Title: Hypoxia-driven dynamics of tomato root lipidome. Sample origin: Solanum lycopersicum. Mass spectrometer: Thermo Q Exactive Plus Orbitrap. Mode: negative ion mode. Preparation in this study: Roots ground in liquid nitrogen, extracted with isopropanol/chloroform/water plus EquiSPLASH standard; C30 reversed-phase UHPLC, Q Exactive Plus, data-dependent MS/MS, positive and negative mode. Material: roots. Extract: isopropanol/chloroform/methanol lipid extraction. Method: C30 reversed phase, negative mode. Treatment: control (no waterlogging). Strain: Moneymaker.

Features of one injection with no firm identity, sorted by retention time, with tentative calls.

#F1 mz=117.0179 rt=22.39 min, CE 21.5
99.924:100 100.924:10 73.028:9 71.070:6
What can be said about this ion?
Reads as inorganic or metal-containing ion. The spectrum may be mixed.

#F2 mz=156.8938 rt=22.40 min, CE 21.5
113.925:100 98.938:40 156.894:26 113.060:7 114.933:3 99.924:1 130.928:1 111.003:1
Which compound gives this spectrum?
Reads as inorganic or metal-containing ion. The spectrum may be mixed.

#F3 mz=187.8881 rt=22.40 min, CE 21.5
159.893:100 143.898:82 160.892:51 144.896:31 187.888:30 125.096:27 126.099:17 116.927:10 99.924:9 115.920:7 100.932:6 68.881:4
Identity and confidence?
Reads as inorganic or metal-containing ion.
